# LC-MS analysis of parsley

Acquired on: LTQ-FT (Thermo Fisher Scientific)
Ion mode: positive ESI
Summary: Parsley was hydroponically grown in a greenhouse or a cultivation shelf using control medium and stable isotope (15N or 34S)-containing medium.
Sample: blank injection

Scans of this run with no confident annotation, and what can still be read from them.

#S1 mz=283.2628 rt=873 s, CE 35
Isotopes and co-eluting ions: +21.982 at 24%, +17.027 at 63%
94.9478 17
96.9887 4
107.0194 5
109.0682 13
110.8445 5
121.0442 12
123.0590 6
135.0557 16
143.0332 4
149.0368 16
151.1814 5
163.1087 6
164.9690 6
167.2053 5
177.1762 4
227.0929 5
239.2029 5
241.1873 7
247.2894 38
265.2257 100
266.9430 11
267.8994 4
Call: Ion formula probably C18H35O2+. Much of the strong signal is not assigned to this ion.

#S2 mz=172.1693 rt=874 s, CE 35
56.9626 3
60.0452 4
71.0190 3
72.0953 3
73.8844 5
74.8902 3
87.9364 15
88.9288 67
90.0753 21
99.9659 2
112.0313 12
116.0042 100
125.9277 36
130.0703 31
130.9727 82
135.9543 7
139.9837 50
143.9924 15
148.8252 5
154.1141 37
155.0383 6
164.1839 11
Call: Ion formula probably C10H22NO+. Much of the strong signal is not assigned to this ion.

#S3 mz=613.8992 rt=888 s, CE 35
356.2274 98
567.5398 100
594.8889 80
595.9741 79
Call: Reads as inorganic or metal-containing ion. The spectrum may be mixed.

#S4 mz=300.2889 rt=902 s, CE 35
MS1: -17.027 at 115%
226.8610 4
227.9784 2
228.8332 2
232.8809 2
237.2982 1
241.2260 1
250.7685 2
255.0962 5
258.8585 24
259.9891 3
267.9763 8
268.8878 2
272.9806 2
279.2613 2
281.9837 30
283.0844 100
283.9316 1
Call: Ion formula probably C18H38NO2+. Much of the strong signal is not assigned to this ion.

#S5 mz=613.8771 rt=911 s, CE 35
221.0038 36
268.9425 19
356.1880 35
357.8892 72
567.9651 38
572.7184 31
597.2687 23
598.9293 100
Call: Reads as inorganic or metal-containing ion. The spectrum may be mixed.

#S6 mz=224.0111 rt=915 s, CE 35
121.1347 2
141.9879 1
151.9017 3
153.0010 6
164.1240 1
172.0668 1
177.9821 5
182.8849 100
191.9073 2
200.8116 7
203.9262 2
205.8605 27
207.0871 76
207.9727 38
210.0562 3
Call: Reads as inorganic or metal-containing ion. The spectrum may be mixed.

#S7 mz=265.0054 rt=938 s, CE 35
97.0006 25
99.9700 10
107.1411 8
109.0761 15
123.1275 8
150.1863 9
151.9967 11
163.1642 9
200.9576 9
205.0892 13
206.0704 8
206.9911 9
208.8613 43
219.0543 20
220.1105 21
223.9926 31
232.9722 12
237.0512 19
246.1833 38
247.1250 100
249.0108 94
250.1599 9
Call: Unassigned.

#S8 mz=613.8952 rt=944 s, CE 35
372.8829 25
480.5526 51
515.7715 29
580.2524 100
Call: Reads as inorganic or metal-containing ion. The spectrum may be mixed.
